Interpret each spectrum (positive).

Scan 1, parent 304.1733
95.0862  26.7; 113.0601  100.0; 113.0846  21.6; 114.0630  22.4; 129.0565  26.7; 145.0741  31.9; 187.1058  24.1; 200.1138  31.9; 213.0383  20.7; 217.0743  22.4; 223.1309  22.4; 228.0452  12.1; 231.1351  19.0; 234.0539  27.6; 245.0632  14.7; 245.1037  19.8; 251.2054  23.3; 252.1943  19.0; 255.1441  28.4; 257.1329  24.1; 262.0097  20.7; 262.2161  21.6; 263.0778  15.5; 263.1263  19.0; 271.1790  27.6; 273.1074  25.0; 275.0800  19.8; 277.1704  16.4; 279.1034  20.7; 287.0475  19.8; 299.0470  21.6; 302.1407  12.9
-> Ion formula probably C14H26NO6+. This scan alone may not settle the call. Retention time: 270 s.

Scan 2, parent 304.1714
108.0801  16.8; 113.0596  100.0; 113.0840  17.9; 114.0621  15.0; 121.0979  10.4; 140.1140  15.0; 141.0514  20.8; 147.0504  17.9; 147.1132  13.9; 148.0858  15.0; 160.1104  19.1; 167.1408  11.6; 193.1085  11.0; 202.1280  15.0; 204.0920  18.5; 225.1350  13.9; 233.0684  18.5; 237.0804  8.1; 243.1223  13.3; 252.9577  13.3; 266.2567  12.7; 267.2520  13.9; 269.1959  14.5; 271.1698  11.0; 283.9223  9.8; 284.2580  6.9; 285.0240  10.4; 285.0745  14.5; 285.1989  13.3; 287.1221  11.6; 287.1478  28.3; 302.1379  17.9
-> Ion formula probably C14H26NO6+. This scan alone may not settle the call. Much of the strong signal is not assigned to this ion. Retention time: 271 s.

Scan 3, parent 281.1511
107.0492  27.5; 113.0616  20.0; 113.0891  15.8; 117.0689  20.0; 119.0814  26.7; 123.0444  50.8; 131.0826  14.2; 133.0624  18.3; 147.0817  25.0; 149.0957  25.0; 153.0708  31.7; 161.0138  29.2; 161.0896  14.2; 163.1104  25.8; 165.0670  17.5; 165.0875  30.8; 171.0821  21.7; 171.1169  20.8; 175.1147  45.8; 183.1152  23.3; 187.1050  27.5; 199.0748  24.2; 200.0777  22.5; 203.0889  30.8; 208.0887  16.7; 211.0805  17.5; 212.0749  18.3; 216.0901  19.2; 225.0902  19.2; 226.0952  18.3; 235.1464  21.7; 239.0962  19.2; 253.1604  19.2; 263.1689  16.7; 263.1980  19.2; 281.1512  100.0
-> Ion formula probably C19H21O2+. This scan alone may not settle the call. Retention time: 274 s.

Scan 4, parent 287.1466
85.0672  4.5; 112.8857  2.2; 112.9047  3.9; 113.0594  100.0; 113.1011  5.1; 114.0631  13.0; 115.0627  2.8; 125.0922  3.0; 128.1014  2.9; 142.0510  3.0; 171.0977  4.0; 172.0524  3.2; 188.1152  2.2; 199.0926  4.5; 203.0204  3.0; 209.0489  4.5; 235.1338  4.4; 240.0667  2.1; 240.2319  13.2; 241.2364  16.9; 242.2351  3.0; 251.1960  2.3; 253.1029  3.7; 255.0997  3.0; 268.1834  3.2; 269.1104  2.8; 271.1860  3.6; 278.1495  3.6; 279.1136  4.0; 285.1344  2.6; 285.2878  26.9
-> Ion formula probably C14H23O6+. Confidence 0.66. Retention time: 278 s.
Fragment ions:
- 113.0594: C6H9O2+
Structure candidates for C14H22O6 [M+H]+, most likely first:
- C=C(C)C(=O)OCCOCCOCCOC(=O)C(=C)C (0.41)
- 3-[2-(3-prop-2-enoyloxypropoxy)ethoxy]propyl prop-2-enoate, C=CC(=O)OCCCOCCOCCCOC(=O)C=C (0.04)
- none of these (0.55)

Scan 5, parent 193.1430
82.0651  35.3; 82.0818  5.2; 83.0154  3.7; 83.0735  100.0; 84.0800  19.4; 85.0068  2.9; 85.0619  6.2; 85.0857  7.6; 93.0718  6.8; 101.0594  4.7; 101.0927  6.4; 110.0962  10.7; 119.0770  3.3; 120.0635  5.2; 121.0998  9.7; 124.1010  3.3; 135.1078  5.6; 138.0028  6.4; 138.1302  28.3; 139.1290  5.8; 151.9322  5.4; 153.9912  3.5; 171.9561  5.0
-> Small ions: 84.0800 C5H10N+. Possible markers: 84.0800 (lysine or pipecolate immonium). Retention time: 280 s.

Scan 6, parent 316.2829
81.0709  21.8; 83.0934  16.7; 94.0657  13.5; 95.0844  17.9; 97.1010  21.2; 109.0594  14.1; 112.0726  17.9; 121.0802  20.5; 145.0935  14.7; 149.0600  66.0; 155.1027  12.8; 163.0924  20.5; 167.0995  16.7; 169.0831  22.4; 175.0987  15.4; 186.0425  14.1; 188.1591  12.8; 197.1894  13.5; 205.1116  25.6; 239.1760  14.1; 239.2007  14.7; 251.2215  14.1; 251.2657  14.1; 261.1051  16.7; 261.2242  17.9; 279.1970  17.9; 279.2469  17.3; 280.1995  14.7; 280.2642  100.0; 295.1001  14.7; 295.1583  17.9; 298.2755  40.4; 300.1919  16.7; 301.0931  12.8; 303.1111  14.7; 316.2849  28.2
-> Ion formula probably C18H38NO3+. Much of the strong signal is not assigned to this ion. Retention time: 287 s.

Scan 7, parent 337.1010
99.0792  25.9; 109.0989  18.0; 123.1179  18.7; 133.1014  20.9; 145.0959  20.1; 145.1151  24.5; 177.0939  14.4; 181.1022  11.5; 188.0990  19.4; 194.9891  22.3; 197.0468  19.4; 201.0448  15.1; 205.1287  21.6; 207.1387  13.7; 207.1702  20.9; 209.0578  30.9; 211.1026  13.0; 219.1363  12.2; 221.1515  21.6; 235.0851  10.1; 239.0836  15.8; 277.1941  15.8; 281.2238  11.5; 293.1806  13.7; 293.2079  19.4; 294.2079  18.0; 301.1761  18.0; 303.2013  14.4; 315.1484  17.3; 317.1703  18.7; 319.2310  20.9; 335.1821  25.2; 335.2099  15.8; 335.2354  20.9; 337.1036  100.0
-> Ion formula probably C18H18NaO5+. This ion alone may not settle the call. Much of the strong signal is not assigned to this ion. Retention time: 287 s.

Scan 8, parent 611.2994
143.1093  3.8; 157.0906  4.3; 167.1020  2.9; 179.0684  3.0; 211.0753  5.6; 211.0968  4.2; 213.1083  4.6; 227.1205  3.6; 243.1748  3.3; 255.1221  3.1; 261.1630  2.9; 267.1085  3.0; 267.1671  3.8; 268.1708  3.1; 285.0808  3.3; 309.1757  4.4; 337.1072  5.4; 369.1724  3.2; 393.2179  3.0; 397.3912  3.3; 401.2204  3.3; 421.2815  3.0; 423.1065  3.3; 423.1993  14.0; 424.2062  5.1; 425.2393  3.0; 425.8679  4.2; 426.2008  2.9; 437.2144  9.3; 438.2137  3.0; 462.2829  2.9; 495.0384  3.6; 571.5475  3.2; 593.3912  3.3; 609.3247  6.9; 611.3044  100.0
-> Ion formula probably C29H48NaO12+. Retention time: 303 s.
Fragment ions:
- 611.3044: precursor
- 425.2393: C19H37O10+
- 421.2815: C21H41O8+
- 401.2204: C20H33O8+
- 369.1724: C15H29O10+
- 337.1072: C11H22NaO10+
- 285.0808: C9H17O10+
- 267.1085: C10H19O8+
- 213.1083: C9H18NaO4+
- 211.0968: C11H15O4+

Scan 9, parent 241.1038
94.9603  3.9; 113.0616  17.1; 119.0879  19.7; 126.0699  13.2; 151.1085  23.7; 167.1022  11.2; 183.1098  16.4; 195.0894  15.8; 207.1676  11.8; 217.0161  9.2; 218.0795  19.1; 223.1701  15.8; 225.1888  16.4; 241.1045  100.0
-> Precursor loses C2H2O3 to 167.1022. Small ions: 113.0616 C6H9O2+. Retention time: 309 s.

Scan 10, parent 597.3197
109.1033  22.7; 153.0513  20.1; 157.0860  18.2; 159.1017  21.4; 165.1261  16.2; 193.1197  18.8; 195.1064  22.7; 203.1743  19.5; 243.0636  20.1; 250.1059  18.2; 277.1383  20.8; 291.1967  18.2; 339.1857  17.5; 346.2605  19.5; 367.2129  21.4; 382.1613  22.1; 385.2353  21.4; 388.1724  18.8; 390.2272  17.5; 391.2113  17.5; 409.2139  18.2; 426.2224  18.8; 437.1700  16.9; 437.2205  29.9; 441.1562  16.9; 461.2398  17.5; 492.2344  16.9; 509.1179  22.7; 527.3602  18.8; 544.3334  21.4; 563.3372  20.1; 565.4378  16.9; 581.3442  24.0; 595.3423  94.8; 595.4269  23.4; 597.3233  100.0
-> Ion formula probably C29H50NaO11+. This ion alone may not settle the call. Confidence 0.78. Retention time: 310 s.
Fragment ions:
- 597.3233: precursor
- 391.2113: C20H32NaO6+
- 385.2353: C22H34NaO4+
- 277.1383: C14H22NaO4+
- 193.1197: C10H18NaO2+
- 159.1017: C8H15O3+
- 157.0860: C8H13O3+
- 153.0513: C6H10NaO3+

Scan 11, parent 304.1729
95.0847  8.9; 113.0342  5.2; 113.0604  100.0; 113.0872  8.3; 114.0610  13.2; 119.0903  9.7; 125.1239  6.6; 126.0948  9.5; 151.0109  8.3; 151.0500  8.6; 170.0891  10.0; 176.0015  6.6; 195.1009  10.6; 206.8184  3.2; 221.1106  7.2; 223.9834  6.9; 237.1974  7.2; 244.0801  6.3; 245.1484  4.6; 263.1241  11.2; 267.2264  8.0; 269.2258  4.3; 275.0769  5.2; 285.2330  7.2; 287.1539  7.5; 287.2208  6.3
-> Ion formula probably C14H26NO6+. This scan alone may not settle the call. Confidence 0.64. Retention time: 311 s.
Fragment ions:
- 195.1009: C11H15O3+
- 113.0604: C6H9O2+
- 95.0847: C7H11+
Structure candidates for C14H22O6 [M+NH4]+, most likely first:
- C=C(C)C(=O)OCCOCCOCCOC(=O)C(=C)C (0.27)
- none of these (0.73)

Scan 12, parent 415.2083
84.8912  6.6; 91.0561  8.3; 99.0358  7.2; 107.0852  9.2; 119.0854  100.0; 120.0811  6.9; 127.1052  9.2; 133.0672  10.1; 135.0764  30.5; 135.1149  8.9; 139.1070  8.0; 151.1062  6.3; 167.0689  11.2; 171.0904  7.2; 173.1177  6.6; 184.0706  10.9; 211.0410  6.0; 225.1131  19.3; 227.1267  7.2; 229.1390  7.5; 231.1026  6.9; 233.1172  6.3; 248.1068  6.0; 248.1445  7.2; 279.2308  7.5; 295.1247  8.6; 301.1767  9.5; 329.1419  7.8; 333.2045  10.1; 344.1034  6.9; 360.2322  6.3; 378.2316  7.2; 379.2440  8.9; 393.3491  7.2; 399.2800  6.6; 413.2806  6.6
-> Ion C24H31O6+, likely [M+H]+ of C24H30O6; structure open. This scan alone may not settle the call. Confidence 0.75. Retention time: 313 s.
Fragment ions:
- 333.2045: C20H29O4+ (C4H2O2 lost)
- 329.1419: C19H21O5+ (C5H10O lost)
- 301.1767: C19H25O3+
- 233.1172: C14H17O3+
- 231.1026: C14H15O3+
- 227.1267: C12H19O4+
- 225.1131: C12H17O4+
- 211.0410: C13H7O3+
- 173.1177: C9H17O3+
- 167.0689: C9H11O3+
- 119.0854: C9H11+
- 107.0852: C8H11+
- 91.0561: C7H7+

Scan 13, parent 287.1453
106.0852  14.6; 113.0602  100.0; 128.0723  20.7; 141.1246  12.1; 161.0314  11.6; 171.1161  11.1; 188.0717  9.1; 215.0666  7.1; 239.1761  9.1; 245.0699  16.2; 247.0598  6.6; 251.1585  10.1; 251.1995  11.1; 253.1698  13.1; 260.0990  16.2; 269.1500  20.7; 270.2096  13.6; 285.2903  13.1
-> Ion formula probably C14H23O6+. This scan alone may not settle the call. Much of the strong signal is not assigned to this ion. Retention time: 315 s.

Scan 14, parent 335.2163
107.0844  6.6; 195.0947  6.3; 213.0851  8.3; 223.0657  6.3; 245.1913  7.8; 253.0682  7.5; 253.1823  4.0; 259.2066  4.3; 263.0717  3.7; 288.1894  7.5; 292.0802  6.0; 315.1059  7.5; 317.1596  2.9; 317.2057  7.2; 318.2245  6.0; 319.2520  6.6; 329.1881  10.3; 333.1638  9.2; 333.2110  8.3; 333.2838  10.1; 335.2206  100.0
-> Ion formula probably C18H32NaO4+. This ion alone may not settle the call. Retention time: 315 s.

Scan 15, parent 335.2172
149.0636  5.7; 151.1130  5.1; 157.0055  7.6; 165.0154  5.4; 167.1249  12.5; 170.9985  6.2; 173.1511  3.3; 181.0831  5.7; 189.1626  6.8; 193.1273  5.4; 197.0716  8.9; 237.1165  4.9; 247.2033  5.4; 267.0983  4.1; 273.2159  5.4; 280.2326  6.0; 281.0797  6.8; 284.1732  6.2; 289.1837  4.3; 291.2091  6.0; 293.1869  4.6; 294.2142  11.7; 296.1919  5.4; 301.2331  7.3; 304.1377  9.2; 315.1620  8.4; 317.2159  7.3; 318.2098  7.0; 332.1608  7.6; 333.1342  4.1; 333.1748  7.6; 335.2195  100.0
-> Ion formula probably C18H32NaO4+. This ion alone may not settle the call. Retention time: 317 s.

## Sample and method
Organism: Homo sapiens
Acquired on: maXis
Material: skin swab, upper back
Time: Week 3
Clinical group: healthy
Method: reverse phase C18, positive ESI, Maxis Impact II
Project: Lululemon clothes study
